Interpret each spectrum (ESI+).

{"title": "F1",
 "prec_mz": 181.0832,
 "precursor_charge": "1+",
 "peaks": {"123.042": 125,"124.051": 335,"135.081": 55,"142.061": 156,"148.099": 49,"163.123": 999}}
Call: Ion formula probably C8H14NaO3+. A better scan would help confirm this. Retention 2.5 min.

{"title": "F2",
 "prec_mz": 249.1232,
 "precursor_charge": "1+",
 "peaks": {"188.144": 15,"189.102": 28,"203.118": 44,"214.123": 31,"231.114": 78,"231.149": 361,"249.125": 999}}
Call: Composition C13H17N2O3+; not identified further. Retention 2.5 min.

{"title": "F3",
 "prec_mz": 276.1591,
 "peaks": {"83.050": [6, "C5H7O+"],"83.061": 14,"84.081": [5, "C5H10N+"],"85.029": [38, "C4H5O2+"],"105.070": [7, "C8H9+"],"120.081": [7, "C8H10N+"],"123.081": [5, "C8H11O+"],"124.076": [5, "C7H10NO+"],"130.066": [6, "C9H8N+"],"136.076": [6, "C8H10NO+"],"138.092": [6, "C8H12NO+"],"146.012": 7,"146.060": [7, "C9H8NO+"],"148.076": [6, "C9H10NO+"],"150.092": [5, "C9H12NO+"],"158.060": [28, "C10H8NO+"],"172.113": [6, "C12H14N+"],"175.087": 7,"176.108": [6, "C11H14NO+"],"212.143": [5, "C15H18N+ loss of CH2O2 + H2O"],"214.158": 9,"216.103": [5, "C13H14NO2+ loss of C3H8O"],"216.139": [9, "C14H18NO+ loss of C2H4O2"],"217.098": 10,"218.109": 10,"223.096": 6,"230.118": [7, "C14H16NO2+ loss of C2H6O"],"230.154": [10, "C15H20NO+ loss of CH2O2"],"231.113": 8,"231.151": 6,"240.139": [7, "C16H18NO+ loss of 2 H2O"],"258.121": 15,"258.150": [34, "C16H20NO2+ loss of H2O"],"259.109": 16,"259.146": 9,"276.160": [999, "precursor"]}}
Call: Composition C16H22NO3+; not identified further. A better scan would help confirm this. Retention 2.5 min.
Chance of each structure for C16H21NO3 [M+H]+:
  Annotine, CC12CC34C5CCCN3CC=CC4(O)C1CC5OC2=O 16%
  something else 84%

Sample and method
Source given for the study: environmental samples
Instrument: Q Exactive
Material: seawater extracted on PPL resin
Storage ph: 7
Dose: 10 ng
Setting: coastal seawater pier
Treatment: xenobiotic mix spike
Time: 20 h
Project: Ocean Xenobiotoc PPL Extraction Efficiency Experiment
Keywords: DOM, Xenobiotics, PPL Solid Phase Extraction, Extraction Efficiency, Non-Targeted Screening
Accession: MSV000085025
